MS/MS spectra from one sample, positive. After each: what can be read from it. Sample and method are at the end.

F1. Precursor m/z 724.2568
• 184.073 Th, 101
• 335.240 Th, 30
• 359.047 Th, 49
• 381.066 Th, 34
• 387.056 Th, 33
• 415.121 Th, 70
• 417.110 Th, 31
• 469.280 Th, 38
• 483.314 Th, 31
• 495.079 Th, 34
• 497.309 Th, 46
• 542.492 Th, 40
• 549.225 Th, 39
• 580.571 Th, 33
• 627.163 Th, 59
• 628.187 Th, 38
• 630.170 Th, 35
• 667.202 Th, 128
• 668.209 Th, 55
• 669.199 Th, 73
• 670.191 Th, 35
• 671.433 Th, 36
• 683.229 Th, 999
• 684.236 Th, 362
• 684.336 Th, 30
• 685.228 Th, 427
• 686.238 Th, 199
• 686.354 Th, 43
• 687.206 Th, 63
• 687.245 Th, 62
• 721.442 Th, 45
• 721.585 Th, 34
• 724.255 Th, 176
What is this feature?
Tentative formulas, best first: C35H43NNaO14+ 0.09. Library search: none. RT 660 s.

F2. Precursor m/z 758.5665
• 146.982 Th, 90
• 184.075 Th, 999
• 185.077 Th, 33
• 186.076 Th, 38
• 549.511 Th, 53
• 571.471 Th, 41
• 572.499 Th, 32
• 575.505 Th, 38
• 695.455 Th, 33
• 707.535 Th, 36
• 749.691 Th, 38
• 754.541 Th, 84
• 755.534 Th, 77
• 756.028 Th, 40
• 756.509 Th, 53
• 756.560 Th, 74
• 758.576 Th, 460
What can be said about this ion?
C42H81NO8P+; most likely C42H80NO8P as [M+H]+. No structure assigned. Class: Glycerophospholipids. RT 622 s.

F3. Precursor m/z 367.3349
• 68.076 Th, 73
• 95.086 Th, 90 C7H11+
• 105.069 Th, 171 C8H9+
• 117.069 Th, 158 C9H9+
• 119.088 Th, 137 C9H11+
• 123.113 Th, 88
• 128.064 Th, 110
• 129.071 Th, 74 C10H9+
• 131.085 Th, 198 C10H11+
• 133.101 Th, 174 C10H13+
• 134.104 Th, 54
• 136.932 Th, 60
• 137.130 Th, 70
• 143.087 Th, 75 C11H11+
• 145.101 Th, 321 C11H13+
• 146.104 Th, 55
• 147.116 Th, 309 C11H15+
• 148.124 Th, 83
• 149.136 Th, 66
• 159.114 Th, 202
• 160.117 Th, 90
• 161.131 Th, 170 C12H17+
• 163.148 Th, 77 C12H19+
• 173.131 Th, 128 C13H17+
• 178.181 Th, 67
• 185.134 Th, 73 C14H17+
• 187.155 Th, 62
• 201.169 Th, 91
• 210.016 Th, 66
• 219.204 Th, 57
• 258.253 Th, 76
• 300.888 Th, 63
• 301.891 Th, 55
• 331.824 Th, 66
• 348.849 Th, 73
• 367.336 Th, 999 precursor
What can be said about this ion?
Ion formula probably C27H43+. RT 617 s.

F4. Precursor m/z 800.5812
• 125.001 Th, 40
• 125.059 Th, 46 C7H9O2+
• 184.074 Th, 921 C5H15NO4P+
• 185.075 Th, 56
• 189.018 Th, 34
• 273.186 Th, 50 C18H25O2+
• 297.282 Th, 48 C19H37O2+
• 301.137 Th, 171
• 319.028 Th, 55
• 353.138 Th, 56
• 409.325 Th, 59
• 410.332 Th, 59
• 412.326 Th, 31
• 413.264 Th, 999
• 414.029 Th, 45
• 414.269 Th, 360
• 414.880 Th, 35
• 415.265 Th, 68
• 591.307 Th, 49
• 614.492 Th, 67 C35H69NO5P+
• 734.451 Th, 34
• 780.556 Th, 38
• 782.576 Th, 174 C44H81NO8P+ loss of H2O
• 783.578 Th, 105
• 784.547 Th, 57 C43H79NO9P+ loss of CH4
• 796.530 Th, 47
• 798.557 Th, 52
• 800.576 Th, 84 precursor
What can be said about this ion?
C44H83NO9P+; most likely C44H82NO9P as [M+H]+. No structure assigned. Class: Glycerophospholipids. RT 660 s.

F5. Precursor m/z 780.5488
• 125.000 Th, 42
• 146.982 Th, 346 C2H5NaO4P+
• 184.074 Th, 999
• 185.077 Th, 66
• 441.237 Th, 31
• 443.247 Th, 41
• 575.506 Th, 107
• 576.510 Th, 56
• 597.483 Th, 123
• 598.493 Th, 41
• 721.474 Th, 39
• 780.555 Th, 219 precursor
What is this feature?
Ion formula probably C42H80NNaO8P+. Class: Glycerophospholipids. RT 676 s.

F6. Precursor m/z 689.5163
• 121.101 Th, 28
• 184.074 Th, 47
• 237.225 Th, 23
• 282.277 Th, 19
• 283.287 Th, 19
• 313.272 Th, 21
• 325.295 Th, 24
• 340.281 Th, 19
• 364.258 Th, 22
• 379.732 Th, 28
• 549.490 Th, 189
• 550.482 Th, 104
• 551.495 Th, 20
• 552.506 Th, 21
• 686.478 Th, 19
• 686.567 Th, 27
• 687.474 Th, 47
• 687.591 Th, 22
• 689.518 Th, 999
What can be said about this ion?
C38H74O8P+; most likely C38H73O8P as [M+H]+. No structure assigned. RT 666 s.

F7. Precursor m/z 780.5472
• 97.098 Th, 38
• 125.001 Th, 48
• 135.111 Th, 25
• 137.138 Th, 24
• 146.982 Th, 429 C2H5NaO4P+
• 147.985 Th, 67
• 150.968 Th, 31
• 164.007 Th, 41
• 184.073 Th, 98
• 185.076 Th, 26
• 240.244 Th, 47
• 263.230 Th, 31
• 265.253 Th, 44
• 381.305 Th, 46
• 415.211 Th, 22
• 439.222 Th, 20 C21H37NaO6P+
• 441.232 Th, 32
• 465.236 Th, 20 C23H39NaO6P+
• 466.232 Th, 29 C22H38NNaO6P+
• 467.250 Th, 49
• 468.268 Th, 24
• 502.332 Th, 24
• 575.499 Th, 214
• 576.506 Th, 71
• 577.521 Th, 21
• 597.485 Th, 203
• 598.486 Th, 130
• 599.497 Th, 77
• 722.485 Th, 32
• 723.489 Th, 46 C39H73NaO8P+ loss of C3H7N
• 777.495 Th, 30
• 778.557 Th, 61
• 780.547 Th, 999 precursor
What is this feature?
Tentatively the lipid PC 34:2 (C42H80NO8P, [M+Na]+). RT 643 s.

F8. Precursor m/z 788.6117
• 146.981 Th, 62
• 184.073 Th, 999 C5H15NO4P+
• 185.080 Th, 83 C9H13O4+
• 186.076 Th, 61
• 479.325 Th, 43
• 601.520 Th, 43
• 611.469 Th, 80 C32H68O8P+
• 698.119 Th, 71
• 735.437 Th, 54
• 784.518 Th, 57
• 784.579 Th, 72
• 785.503 Th, 126
• 785.556 Th, 147
• 786.479 Th, 49
• 786.547 Th, 84
• 786.619 Th, 110
• 788.611 Th, 418 precursor
Identity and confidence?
C44H87NO8P+; most likely C44H86NO8P as [M+H]+. No structure assigned. RT 645 s.

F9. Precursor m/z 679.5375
• 109.100 Th, 59 C8H13+
• 184.072 Th, 371 C5H15NO4P+
• 208.039 Th, 51
• 266.274 Th, 69
• 270.287 Th, 105
• 284.296 Th, 68 C18H38NO+
• 326.305 Th, 87 C20H40NO2+
• 327.306 Th, 89 C24H39+
• 371.258 Th, 74
• 520.518 Th, 96
• 521.509 Th, 80
• 526.401 Th, 65
• 536.511 Th, 108
• 538.517 Th, 999 C34H68NO3+
• 539.519 Th, 163
• 540.528 Th, 107
• 624.136 Th, 74
• 675.552 Th, 76
• 676.547 Th, 127
• 677.548 Th, 97
• 679.528 Th, 219
What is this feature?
Composition C36H76N2O7P+; not identified further. Class: Organic phosphoric acids and derivatives. A better scan would help confirm this. RT 657 s.

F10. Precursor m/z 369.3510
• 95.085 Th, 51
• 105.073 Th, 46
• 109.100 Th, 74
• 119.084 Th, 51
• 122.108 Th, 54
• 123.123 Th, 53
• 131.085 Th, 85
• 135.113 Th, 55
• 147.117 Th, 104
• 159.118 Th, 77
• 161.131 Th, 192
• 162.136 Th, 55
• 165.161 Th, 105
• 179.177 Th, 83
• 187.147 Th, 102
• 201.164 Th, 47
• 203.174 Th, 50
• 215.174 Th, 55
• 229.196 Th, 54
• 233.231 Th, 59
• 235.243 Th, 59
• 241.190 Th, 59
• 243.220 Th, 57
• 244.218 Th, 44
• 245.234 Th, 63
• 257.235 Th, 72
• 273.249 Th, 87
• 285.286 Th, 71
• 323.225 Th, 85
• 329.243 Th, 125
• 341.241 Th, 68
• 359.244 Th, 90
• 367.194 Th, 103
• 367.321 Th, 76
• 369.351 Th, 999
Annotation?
Ion formula probably C27H45+. RT 645 s.

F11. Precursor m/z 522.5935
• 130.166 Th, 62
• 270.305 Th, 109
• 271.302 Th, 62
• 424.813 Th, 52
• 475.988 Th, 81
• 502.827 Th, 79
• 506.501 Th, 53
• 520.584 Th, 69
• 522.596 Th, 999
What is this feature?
Ion formula probably C36H76N+. A better scan would help confirm this. RT 667 s.

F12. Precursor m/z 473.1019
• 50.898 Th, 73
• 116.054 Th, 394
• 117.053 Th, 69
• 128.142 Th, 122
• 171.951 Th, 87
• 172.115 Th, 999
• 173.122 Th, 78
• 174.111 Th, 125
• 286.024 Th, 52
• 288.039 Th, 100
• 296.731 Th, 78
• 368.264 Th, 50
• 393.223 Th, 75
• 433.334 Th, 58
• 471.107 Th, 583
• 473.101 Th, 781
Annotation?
Formula: undetermined. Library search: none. RT 655 s.

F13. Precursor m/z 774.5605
• 184.074 Th, 999
• 185.077 Th, 98
• 189.129 Th, 41 C13H17O+
• 195.006 Th, 55
• 224.104 Th, 41 C8H19NO4P+
• 263.246 Th, 33
• 277.223 Th, 31
• 329.244 Th, 59 C22H33O2+
• 341.309 Th, 44
• 483.785 Th, 31
• 489.342 Th, 36
• 575.494 Th, 47
• 597.493 Th, 40
• 617.521 Th, 31
• 659.432 Th, 36
• 756.555 Th, 209 C42H79NO8P+ loss of H2O
• 757.552 Th, 59
• 757.570 Th, 65
• 758.543 Th, 57 C41H77NO9P+ loss of CH4
• 759.553 Th, 46
• 770.507 Th, 33
• 772.550 Th, 90
• 772.595 Th, 138
• 772.696 Th, 47
• 774.564 Th, 132 precursor
Identity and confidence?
C42H81NO9P+; most likely C42H80NO9P as [M+H]+. No structure assigned. RT 647 s.

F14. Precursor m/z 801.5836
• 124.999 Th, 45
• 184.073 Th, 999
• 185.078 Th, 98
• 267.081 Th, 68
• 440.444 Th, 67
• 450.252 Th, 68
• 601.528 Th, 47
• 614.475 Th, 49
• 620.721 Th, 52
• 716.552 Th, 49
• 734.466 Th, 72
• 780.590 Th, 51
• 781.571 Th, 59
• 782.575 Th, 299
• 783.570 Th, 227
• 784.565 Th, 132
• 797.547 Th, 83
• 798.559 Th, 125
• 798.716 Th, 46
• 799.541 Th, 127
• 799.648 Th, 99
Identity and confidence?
Tentatively the lipid PC 36:3;O (C44H82NO9P, [M+H]+). What was isolated is the M+1 isotope of that ion. RT 656 s.

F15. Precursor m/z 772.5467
• 125.006 Th, 71
• 146.978 Th, 88
• 184.075 Th, 999
• 185.075 Th, 129
• 195.003 Th, 69
• 293.213 Th, 84 C18H29O3+
• 374.207 Th, 78
• 413.271 Th, 61
• 437.311 Th, 132
• 529.307 Th, 94
• 577.493 Th, 55
• 634.519 Th, 103 C35H73NO6P+
• 756.546 Th, 256
• 757.555 Th, 169
• 758.560 Th, 113
• 768.578 Th, 70
• 769.597 Th, 79
• 770.507 Th, 75
• 770.623 Th, 83
• 772.554 Th, 711 precursor
Identity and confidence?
Tentatively the lipid PC 34:3;O (C42H78NO9P, [M+H]+). RT 666 s.

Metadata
Acquired on: maXis
Method: C18 reversed-phase UPLC, maXis Q-TOF, positive ESI
Time: day 14 (visit 2)
Clinical group: chronic periodontitis
Data set: Periodontitis
